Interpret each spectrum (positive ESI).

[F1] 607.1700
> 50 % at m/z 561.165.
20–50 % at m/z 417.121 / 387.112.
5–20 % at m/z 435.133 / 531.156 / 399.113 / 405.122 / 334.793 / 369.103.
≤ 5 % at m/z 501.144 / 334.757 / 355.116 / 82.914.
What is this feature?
Neutral losses: CH2O2 to 561.165. Ranked ion formulas (unconfirmed): C25H37O13P2+, score 0.46; C34H27N2O9+, score 0.18. Eluted at 4.7 min.

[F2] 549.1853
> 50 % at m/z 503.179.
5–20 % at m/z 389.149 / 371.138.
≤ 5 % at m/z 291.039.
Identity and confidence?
Neutral losses: CH2O2 to 503.179. Ranked ion formulas (unconfirmed): C29H29N2O9+, score 0.34; C25H35NaO10P+, score 0.23. Eluted at 4.6 min.

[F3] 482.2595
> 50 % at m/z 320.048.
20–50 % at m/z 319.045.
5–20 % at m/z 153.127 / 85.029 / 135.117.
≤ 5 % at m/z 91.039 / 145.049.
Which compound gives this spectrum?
Ion C21H40NO11+, likely [M+NH4]+ of C21H36O11; structure open. Some main peaks are unassigned, so the spectrum may be mixed. Eluted at 4.2 min.

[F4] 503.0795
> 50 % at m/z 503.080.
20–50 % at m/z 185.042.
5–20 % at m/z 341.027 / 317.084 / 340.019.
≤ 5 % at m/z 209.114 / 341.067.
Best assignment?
[M+Na]+ of C21H20O13; a weak lead is Myricetin-3-O-galactoside, O=c1c(OC2OC(CO)C(O)C(O)C2O)c(-c2cc(O)c(O)c(O)c2)oc2cc(O)cc(O)c12 or something close to it. Class: Flavonoids. Eluted at 4.2 min.
Peak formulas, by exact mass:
  503.080: C21H20NaO13+ precursor
  341.067: C18H13O7+ (C3H7NaO6 lost)
  341.027: C15H10NaO8+ (C6H10O5 lost)
  340.019: C15H9NaO8+•
  185.042: C6H10NaO5+
Possible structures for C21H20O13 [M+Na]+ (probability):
  Myricetin-3-O-galactoside, O=c1c(OC2OC(CO)C(O)C(O)C2O)c(-c2cc(O)c(O)c(O)c2)oc2cc(O)cc(O)c12: 0.63
  none of these: 0.37

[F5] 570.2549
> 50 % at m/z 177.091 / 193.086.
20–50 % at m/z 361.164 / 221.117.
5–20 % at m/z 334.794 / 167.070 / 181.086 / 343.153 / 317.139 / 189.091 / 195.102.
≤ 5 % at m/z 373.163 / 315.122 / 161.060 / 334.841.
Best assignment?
[M+NH4]+ of C27H36O12; a weak lead is COc1cc(C2Oc3c(OC)cc(CCCO)cc3C2COC2OC(CO)C(O)C(O)C2O)cc(OC)c1O or something close to it. Class: 2-arylbenzofuran flavonoids. Eluted at 4.7 min.
Peak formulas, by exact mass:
  361.164: C20H25O6+
  343.153: C20H23O5+
  317.139: C18H21O5+
  221.117: C13H17O3+
  195.102: C11H15O3+
  193.086: C11H13O3+
  189.091: C12H13O2+
  181.086: C10H13O3+
  177.091: C11H13O2+
  167.070: C9H11O3+
Possible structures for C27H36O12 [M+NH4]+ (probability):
  COc1cc(C2Oc3c(OC)cc(CCCO)cc3C2COC2OC(CO)C(O)C(O)C2O)cc(OC)c1O: 0.25
  none of these: 0.75

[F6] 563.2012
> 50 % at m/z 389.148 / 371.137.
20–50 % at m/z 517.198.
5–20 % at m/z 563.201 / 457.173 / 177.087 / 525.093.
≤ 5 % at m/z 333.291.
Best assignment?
Neutral losses: CH2O2 to 517.198. Ranked ion formulas (unconfirmed): C30H31N2O9+, score 0.34. Eluted at 4.7 min.

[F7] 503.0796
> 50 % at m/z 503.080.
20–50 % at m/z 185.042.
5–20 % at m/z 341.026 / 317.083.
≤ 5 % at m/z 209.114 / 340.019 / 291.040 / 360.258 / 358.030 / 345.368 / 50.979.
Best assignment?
[M+Na]+ of C21H20O13; a weak lead is Myricetin-3-O-galactoside, O=c1c(OC2OC(CO)C(O)C(O)C2O)c(-c2cc(O)c(O)c(O)c2)oc2cc(O)cc(O)c12 or something close to it. Class: Flavonoids. Eluted at 4.3 min.
Peak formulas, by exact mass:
  503.080: C21H20NaO13+ precursor
  341.026: C15H10NaO8+ (C6H10O5 lost)
  340.019: C15H9NaO8+•
  185.042: C6H10NaO5+
Possible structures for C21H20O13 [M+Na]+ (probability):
  Myricetin-3-O-galactoside, O=c1c(OC2OC(CO)C(O)C(O)C2O)c(-c2cc(O)c(O)c(O)c2)oc2cc(O)cc(O)c12: 0.62
  none of these: 0.38

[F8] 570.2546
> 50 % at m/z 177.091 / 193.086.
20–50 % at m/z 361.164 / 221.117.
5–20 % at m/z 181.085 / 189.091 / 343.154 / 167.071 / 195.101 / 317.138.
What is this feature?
[M+NH4]+ of C27H36O12; a weak lead is COc1cc(C2Oc3c(OC)cc(CCCO)cc3C2COC2OC(CO)C(O)C(O)C2O)cc(OC)c1O or something close to it. Class: 2-arylbenzofuran flavonoids. Eluted at 4.7 min.
Peak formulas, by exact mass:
  361.164: C20H25O6+
  343.154: C20H23O5+
  317.138: C18H21O5+
  221.117: C13H17O3+
  195.101: C11H15O3+
  193.086: C11H13O3+
  189.091: C12H13O2+
  181.085: C10H13O3+
  177.091: C11H13O2+
  167.071: C9H11O3+
Possible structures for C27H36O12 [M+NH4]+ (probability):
  COc1cc(C2Oc3c(OC)cc(CCCO)cc3C2COC2OC(CO)C(O)C(O)C2O)cc(OC)c1O: 0.25
  none of these: 0.75

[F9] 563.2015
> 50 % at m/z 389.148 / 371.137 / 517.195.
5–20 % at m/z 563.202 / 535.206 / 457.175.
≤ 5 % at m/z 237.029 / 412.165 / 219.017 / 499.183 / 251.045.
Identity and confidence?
Neutral losses: CH2O2 to 517.195. Ranked ion formulas (unconfirmed): C30H31N2O9+, score 0.45. Eluted at 4.7 min.

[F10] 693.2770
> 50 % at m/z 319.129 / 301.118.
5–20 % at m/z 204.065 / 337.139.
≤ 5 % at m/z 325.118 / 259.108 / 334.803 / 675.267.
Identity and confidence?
Ion C35H41N4O11+, likely [M+H]+ of C35H40N4O11; structure open. Class: Tetrapyrroles and derivatives. Eluted at 4.6 min.
Peak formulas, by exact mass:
  337.139: C16H21N2O6+
  325.118: C18H17N2O4+
  319.129: C16H19N2O5+
  301.118: C16H17N2O4+
  259.108: C14H15N2O3+
  204.065: C11H10NO3+
Possible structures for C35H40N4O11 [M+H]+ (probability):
  COC(=O)C1C(=O)c2c([nH]c(Cc3[nH]c(C=O)c(C)c3CCO)c2C)C1c1[nH]c(C=C2NC(=O)C(C(O)CO)=C2CO)c(C)c1CCC(=O)O (in silico): 0.11
  none of these: 0.89

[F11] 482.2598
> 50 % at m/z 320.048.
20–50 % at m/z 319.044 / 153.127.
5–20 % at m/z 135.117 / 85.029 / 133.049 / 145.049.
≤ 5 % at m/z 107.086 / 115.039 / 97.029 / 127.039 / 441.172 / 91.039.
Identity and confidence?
Ion C21H40NO11+, likely [M+NH4]+ of C21H36O11; structure open. Some main peaks are unassigned, so the spectrum may be mixed. Eluted at 4.3 min.

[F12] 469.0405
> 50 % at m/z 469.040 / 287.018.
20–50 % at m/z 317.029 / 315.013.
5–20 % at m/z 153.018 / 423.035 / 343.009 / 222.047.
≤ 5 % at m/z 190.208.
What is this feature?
Ion C22H13O12+, likely [M+H]+ of C22H12O12; structure open. Eluted at 4.4 min.
Peak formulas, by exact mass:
  469.040: C22H13O12+ precursor
  423.035: C21H11O10+ (CH2O2 lost)
  317.029: C15H9O8+ (C7H4O4 lost)
  153.018: C7H5O4+

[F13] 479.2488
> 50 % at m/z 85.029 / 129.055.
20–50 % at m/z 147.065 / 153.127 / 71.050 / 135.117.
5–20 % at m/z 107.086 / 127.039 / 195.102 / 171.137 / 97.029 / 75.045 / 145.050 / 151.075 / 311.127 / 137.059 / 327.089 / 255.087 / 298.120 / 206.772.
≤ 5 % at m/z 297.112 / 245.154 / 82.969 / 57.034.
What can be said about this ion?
Ion C22H39O11+, likely [M+H]+ of C22H38O11; structure open. Eluted at 4.7 min.
Peak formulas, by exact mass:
  255.087: C12H15O6+
  245.154: C16H21O2+
  195.102: C11H15O3+
  171.137: C10H19O2+
  153.127: C10H17O+
  151.075: C9H11O2+
  147.065: C6H11O4+
  145.050: C6H9O4+
  137.059: C8H9O2+
  135.117: C10H15+
  129.055: C6H9O3+
  127.039: C6H7O3+
  107.086: C8H11+
  97.029: C5H5O2+
  85.029: C4H5O2+
  75.045: C3H7O2+
  71.050: C4H7O+

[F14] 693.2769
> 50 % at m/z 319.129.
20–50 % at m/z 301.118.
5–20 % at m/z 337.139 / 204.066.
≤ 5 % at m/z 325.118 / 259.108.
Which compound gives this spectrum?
Tentative composition C35H41N4O11+. Class: Tetrapyrroles and derivatives. Eluted at 4.7 min.
Peak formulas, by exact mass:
  337.139: C16H21N2O6+
  325.118: C18H17N2O4+
  319.129: C16H19N2O5+
  301.118: C16H17N2O4+
  259.108: C14H15N2O3+
  204.066: C11H10NO3+

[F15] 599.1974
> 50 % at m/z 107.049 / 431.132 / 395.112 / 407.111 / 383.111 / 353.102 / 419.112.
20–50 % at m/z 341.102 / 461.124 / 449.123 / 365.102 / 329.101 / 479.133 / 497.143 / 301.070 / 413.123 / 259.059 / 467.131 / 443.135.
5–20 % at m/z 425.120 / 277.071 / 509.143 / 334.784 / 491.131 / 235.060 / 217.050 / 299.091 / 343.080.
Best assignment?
[M+H]+ of C27H34O15; best candidate, uncertain: Phloretin + C-Hex, C-Hex, O=C(CCc1ccc(O)cc1)c1c(O)c(C2OC(CO)C(O)C(O)C2O)c(O)c(C2OC(CO)C(O)C(O)C2O)c1O. Class: Linear 1,3-diarylpropanoids. Eluted at 4.4 min.
Peak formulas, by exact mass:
  509.143: C27H25O10+ (H10O5 lost)
  497.143: C26H25O10+ (CH10O5 lost)
  479.133: C26H23O9+ (CH12O6 lost)
  449.123: C25H21O8+ (C2H14O7 lost)
  431.132: C22H23O9+ (C5H12O6 lost)
  419.112: C24H19O7+ (C3H16O8 lost)
  343.080: C18H15O7+
  341.102: C19H17O6+
  329.101: C18H17O6+
  301.070: C16H13O6+
  299.091: C17H15O5+
  277.071: C14H13O6+
  259.059: C14H11O5+
  235.060: C12H11O5+
  217.050: C12H9O4+
  107.049: C7H7O+
Possible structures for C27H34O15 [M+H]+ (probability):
  Phloretin + C-Hex, C-Hex, O=C(CCc1ccc(O)cc1)c1c(O)c(C2OC(CO)C(O)C(O)C2O)c(O)c(C2OC(CO)C(O)C(O)C2O)c1O: 0.52
  O=C(CCc1cc(C2OC(CO)C(O)C(O)C2O)c(O)c(C2OC(CO)C(O)C(O)C2O)c1)c1c(O)cc(O)cc1O: 0.03
  none of these: 0.45

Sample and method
Species: Rhus aromatica
Acquired on: Orbitrap Fusion
Run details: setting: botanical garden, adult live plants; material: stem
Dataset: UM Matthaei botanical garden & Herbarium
Tags: Plant peptides
